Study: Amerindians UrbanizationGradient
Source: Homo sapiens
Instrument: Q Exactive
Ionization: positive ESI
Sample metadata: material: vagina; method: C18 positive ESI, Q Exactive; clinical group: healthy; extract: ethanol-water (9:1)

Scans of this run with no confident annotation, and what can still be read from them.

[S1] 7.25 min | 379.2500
(57.0705;36) (C4H9+);
(71.0858;40) (C5H11+);
(73.0288;100) (C3H5O2+);
(81.0702;43) (C6H9+);
(89.0599;45);
(109.0649;48) (C7H9O+);
(111.0807;32) (C7H11O+);
(119.0859;33) (C9H11+);
(121.1015;30);
(125.0965;31);
(135.1171;30) (C10H15+);
(139.0755;46) (C8H11O2+);
(145.1016;42) (C11H13+);
(151.0965;33) (C6H15O4+);
(151.1115;52) (C10H15O+);
(183.1022;53) (C10H15O3+);
(209.1175;38) (C12H17O3+);
(361.2376;77) (C22H33O4+)
Interpretation: Ion formula probably C22H35O5+.

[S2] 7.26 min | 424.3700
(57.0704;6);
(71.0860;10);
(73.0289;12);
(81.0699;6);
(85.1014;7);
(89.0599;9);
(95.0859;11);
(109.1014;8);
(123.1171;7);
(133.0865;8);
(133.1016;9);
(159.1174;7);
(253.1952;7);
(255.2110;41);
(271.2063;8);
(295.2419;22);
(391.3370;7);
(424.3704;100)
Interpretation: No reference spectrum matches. No confident formula. By mass alone: 159.1174 C12H15+, 123.1171 C9H15+, 109.1014 C8H13+, 95.0859 C7H11+, 89.0599 C4H9O2+, 85.1014 C6H13+, 81.0699 C6H9+, 73.0289 C3H5O2+, 71.0860 C5H11+, 57.0704 C4H9+. Often a marker: 89.0599 (polyethylene glycol unit); isomers are possible.

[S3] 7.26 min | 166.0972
(81.0450;3);
(83.0607;15) (C4H7N2+);
(95.0605;2);
(102.9564;3);
(107.0607;6) (C6H7N2+);
(122.0715;42) (C6H8N3+);
(123.0670;2);
(123.0749;3);
(124.0872;100) (C6H10N3+);
(125.0713;7) (C6H9N2O+);
(125.0823;47);
(125.9724;4);
(138.1028;3);
(148.0869;6) (C8H10N3+);
(166.0978;32) (C8H12N3O+ precursor)
Interpretation: C8H12N3O+; most likely C8H11N3O as [M+H]+. No structure assigned.
Structure candidates for C8H11N3O [M+H]+, most likely first: N-[(2-methylpyrimidin-4-yl)methyl]acetamide, CC(=O)NCc1ccnc(C)n1, p=5% | CC(=O)Cc1cnc(C)nc1N (in silico), p=5% | Cc1ncc(CCC=O)c(N)n1 (in silico), p=3% | none of these, p=87%

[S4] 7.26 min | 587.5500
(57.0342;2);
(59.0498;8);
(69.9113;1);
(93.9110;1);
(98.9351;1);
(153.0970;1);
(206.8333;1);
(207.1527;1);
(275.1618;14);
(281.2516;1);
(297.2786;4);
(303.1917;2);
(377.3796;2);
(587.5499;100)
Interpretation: The ion is C36H72N2NaO2+. Another ion of the same compound would help confirm this.

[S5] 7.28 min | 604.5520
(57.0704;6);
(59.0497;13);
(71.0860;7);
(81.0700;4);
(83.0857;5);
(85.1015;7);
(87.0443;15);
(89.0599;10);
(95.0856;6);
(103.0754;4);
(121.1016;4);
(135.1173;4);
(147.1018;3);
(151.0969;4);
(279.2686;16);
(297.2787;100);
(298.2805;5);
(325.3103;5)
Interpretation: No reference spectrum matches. Ranked ion formulas (unconfirmed): C35H74NO6+, score 0.59. If right, neutral C35H70O6, [M+NH4]+. Assuming C35H74NO6+: fragments: 325.3103 C21H41O2+, 297.2787 C19H37O2+, 279.2686 C19H35O+, 151.0969 C6H15O4+, 135.1173 C10H15+, 95.0856 C7H11+, 87.0443 C4H7O2+, 85.1015 C6H13+, 83.0857 C6H11+, 81.0700 C6H9+, 71.0860 C5H11+, 59.0497 C3H7O+, 57.0704 C4H9+.

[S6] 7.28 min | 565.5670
(57.0705;3);
(60.0450;6) (C2H6NO+);
(89.0598;3);
(95.0856;2);
(280.2641;2);
(281.2951;33) (C18H37N2+);
(282.2789;100) (C18H36NO+);
(283.2827;6);
(299.3055;26) (C18H39N2O+);
(309.3261;32) (C20H41N2+);
(310.3100;94) (C20H40NO+);
(311.3137;7);
(327.3372;22) (C20H43N2O+);
(565.5668;13) (C36H73N2O2+ precursor)
Interpretation: [M+H]+ of C36H72N2O2; probably N-[2-(hexadecanoylamino)ethyl]octadecanamide, CCCCCCCCCCCCCCCCCC(=O)NCCNC(=O)CCCCCCCCCCCCCCC or a near isomer. Likely class: Fatty Acyls.
Structure candidates for C36H72N2O2 [M+H]+, most likely first: N-[2-(hexadecanoylamino)ethyl]octadecanamide, CCCCCCCCCCCCCCCCCC(=O)NCCNC(=O)CCCCCCCCCCCCCCC, p=73% | none of these, p=27%

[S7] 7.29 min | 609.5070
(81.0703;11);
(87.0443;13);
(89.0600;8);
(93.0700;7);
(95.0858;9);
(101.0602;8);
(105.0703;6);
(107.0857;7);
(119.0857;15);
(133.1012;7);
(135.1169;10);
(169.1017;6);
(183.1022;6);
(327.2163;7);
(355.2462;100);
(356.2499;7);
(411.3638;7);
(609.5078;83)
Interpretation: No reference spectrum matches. Ranked ion formulas (unconfirmed): C37H69O6+, score 0.51. If right, neutral C37H68O6, [M+H]+. Assuming C37H69O6+: main product ions: 355.2462 C20H35O5+, 327.2163 C18H31O5+, 183.1022 C10H15O3+, 169.1017 C13H13+, 135.1169 C10H15+, 119.0857 C9H11+, 107.0857 C8H11+, 105.0703 C8H9+, 101.0602 C5H9O2+, 95.0858 C7H11+, 93.0700 C7H9+, 87.0443 C4H7O2+, 81.0703 C6H9+.

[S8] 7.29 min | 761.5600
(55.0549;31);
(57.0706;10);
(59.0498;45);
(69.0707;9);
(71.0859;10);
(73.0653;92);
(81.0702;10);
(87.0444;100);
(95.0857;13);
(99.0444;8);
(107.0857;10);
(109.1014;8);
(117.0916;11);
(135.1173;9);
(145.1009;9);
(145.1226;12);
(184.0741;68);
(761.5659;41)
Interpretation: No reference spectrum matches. No confident formula. By mass alone: 145.1009 C11H13+, 135.1173 C10H15+, 109.1014 C8H13+, 107.0857 C8H11+, 95.0857 C7H11+, 87.0444 C4H7O2+, 81.0702 C6H9+, 71.0859 C5H11+, 69.0707 C5H9+, 59.0498 C3H7O+, 57.0706 C4H9+, 55.0549 C4H7+.

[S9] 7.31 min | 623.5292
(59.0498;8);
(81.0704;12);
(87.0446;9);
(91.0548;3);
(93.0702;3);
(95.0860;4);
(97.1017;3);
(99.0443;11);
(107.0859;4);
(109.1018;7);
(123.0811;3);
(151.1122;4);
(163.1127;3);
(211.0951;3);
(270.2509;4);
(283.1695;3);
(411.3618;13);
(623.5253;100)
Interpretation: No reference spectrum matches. No confident formula. By mass alone: 163.1127 C11H15O+, 109.1018 C8H13+, 107.0859 C8H11+, 97.1017 C7H13+, 95.0860 C7H11+, 93.0702 C7H9+, 91.0548 C7H7+, 87.0446 C4H7O2+, 81.0704 C6H9+, 59.0498 C3H7O+. Often a marker: 91.0548 (benzyl or tropylium); isomers are possible.

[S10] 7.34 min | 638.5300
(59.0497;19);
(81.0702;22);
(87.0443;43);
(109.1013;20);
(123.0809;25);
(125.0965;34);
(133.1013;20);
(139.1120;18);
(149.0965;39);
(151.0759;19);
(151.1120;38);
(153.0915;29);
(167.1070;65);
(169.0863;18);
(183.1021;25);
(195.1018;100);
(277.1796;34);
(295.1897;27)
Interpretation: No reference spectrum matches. No confident formula. By mass alone: 109.1013 C8H13+, 87.0443 C4H7O2+, 81.0702 C6H9+, 59.0497 C3H7O+.

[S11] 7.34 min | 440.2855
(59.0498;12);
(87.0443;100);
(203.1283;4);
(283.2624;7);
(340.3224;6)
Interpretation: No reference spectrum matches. Ranked ion formulas (unconfirmed): C20H42NO9+, score 0.72. If right, neutral C20H38O9, [M+NH4]+. Assuming C20H42NO9+: peaks explained: 283.2624 C18H35O2+, 87.0443 C4H7O2+, 59.0498 C3H7O+.

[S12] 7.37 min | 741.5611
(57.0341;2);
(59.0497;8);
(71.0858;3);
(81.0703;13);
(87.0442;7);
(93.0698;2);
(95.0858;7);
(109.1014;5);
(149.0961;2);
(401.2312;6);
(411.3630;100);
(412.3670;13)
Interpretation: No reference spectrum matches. No confident formula. By mass alone: 95.0858 C7H11+, 87.0442 C4H7O2+, 81.0703 C6H9+, 59.0497 C3H7O+.

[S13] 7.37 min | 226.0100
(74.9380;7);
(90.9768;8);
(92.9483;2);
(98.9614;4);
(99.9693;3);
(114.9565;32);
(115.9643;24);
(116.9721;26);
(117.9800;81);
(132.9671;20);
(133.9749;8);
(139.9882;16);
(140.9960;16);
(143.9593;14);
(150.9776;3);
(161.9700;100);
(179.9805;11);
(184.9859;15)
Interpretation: Likely inorganic or metal-containing ion.

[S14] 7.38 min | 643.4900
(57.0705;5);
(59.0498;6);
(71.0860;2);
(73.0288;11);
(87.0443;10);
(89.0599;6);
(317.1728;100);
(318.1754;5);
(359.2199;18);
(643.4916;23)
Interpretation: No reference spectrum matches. Ranked ion formulas (unconfirmed): C35H67N2O8+, score 0.17. By mass alone: 89.0599 C4H9O2+, 87.0443 C4H7O2+, 73.0288 C3H5O2+, 59.0498 C3H7O+, 57.0705 C4H9+.

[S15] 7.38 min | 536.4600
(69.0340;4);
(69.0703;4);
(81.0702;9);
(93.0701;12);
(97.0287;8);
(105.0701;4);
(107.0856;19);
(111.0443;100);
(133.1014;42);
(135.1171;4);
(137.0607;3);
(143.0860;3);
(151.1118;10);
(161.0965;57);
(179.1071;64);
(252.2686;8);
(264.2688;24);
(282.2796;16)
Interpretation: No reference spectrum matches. No confident formula. By mass alone: 107.0856 C8H11+, 93.0701 C7H9+, 81.0702 C6H9+.

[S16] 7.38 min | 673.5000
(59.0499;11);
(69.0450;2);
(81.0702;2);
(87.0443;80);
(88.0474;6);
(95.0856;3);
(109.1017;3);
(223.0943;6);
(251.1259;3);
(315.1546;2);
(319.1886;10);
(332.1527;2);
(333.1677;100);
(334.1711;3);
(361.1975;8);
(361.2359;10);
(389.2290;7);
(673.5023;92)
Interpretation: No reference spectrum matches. Ranked ion formulas (unconfirmed): C39H70NaO7+, score 0.13. By mass alone: 87.0443 C4H7O2+, 59.0499 C3H7O+.

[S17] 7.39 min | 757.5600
(57.0342;12) (C3H5O+);
(57.0705;10) (C4H9+);
(59.0498;19) (C3H7O+);
(81.0703;27) (C6H9+);
(85.1013;8) (C6H13+);
(87.0444;19) (C4H7O2+);
(95.0857;24) (C7H11+);
(109.1016;20) (C8H13+);
(121.1014;7);
(133.1015;8);
(261.1469;29) (C14H22NaO3+);
(275.1280;7) (C16H19O4+);
(411.3627;89);
(412.3639;10);
(417.2252;100) (C22H34NaO6+);
(445.2553;19) (C24H38NaO6+);
(473.2830;8);
(757.5607;49) (C44H78NaO8+ precursor)
Interpretation: Ion formula probably C44H78NaO8+. Another ion of the same compound would help confirm this.

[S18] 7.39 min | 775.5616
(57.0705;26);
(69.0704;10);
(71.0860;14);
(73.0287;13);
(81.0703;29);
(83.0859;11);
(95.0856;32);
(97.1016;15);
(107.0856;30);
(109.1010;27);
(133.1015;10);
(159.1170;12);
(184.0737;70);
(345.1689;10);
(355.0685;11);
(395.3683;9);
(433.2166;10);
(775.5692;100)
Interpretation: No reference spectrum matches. No confident formula. By mass alone: 159.1170 C12H15+, 109.1010 C8H13+, 107.0856 C8H11+, 97.1016 C7H13+, 95.0856 C7H11+, 83.0859 C6H11+, 81.0703 C6H9+, 73.0287 C3H5O2+, 71.0860 C5H11+, 69.0704 C5H9+, 57.0705 C4H9+.

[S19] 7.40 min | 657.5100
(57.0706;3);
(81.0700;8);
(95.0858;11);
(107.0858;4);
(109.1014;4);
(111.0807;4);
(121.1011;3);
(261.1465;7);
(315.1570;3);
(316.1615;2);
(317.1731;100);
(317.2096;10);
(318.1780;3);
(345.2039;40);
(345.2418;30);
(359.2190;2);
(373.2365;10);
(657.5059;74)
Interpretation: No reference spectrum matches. No confident formula. By mass alone: 95.0858 C7H11+, 81.0700 C6H9+.

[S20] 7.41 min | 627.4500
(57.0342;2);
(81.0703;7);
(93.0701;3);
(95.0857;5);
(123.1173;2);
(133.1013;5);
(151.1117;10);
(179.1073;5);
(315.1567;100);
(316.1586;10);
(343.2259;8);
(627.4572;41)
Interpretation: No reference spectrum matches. No confident formula. By mass alone: 95.0857 C7H11+, 81.0703 C6H9+.

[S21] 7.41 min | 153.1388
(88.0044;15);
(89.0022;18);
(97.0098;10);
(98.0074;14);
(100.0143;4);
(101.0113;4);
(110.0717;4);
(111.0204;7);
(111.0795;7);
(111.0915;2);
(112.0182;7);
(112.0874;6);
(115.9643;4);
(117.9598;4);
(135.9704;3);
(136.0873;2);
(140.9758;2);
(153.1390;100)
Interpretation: The ion is C9H17N2+. This scan alone may not settle the call.

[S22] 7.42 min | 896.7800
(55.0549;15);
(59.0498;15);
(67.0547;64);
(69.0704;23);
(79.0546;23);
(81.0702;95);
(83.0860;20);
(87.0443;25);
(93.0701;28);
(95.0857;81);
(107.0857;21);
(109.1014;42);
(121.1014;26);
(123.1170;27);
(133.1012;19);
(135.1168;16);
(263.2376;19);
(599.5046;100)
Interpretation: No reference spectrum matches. No confident formula. By mass alone: 135.1168 C10H15+, 123.1170 C9H15+, 109.1014 C8H13+, 107.0857 C8H11+, 95.0857 C7H11+, 93.0701 C7H9+, 87.0443 C4H7O2+, 83.0860 C6H11+, 81.0702 C6H9+, 79.0546 C6H7+, 69.0704 C5H9+, 67.0547 C5H7+, 59.0498 C3H7O+, 55.0549 C4H7+.

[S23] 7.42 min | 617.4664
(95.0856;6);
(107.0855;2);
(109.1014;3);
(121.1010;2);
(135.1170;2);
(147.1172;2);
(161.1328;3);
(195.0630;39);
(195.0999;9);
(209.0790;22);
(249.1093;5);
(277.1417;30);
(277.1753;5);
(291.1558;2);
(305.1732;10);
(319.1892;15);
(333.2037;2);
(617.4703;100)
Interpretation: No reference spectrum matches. No confident formula. By mass alone: 161.1328 C12H17+, 147.1172 C11H15+, 109.1014 C8H13+, 95.0856 C7H11+.

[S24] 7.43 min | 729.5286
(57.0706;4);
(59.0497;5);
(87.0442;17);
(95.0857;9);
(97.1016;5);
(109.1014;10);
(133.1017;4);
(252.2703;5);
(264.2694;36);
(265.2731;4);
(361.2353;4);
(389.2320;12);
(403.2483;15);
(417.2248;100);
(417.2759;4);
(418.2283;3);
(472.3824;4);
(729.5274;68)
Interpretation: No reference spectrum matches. No confident formula. By mass alone: 109.1014 C8H13+, 95.0857 C7H11+, 87.0442 C4H7O2+, 59.0497 C3H7O+.

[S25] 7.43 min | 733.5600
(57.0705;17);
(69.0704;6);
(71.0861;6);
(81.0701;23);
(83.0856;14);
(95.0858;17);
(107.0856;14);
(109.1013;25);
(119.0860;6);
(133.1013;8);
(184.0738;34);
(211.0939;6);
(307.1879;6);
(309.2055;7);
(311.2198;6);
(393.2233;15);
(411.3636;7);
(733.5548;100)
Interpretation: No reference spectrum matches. No confident formula. By mass alone: 119.0860 C9H11+, 109.1013 C8H13+, 107.0856 C8H11+, 95.0858 C7H11+, 83.0856 C6H11+, 81.0701 C6H9+, 71.0861 C5H11+, 69.0704 C5H9+, 57.0705 C4H9+.
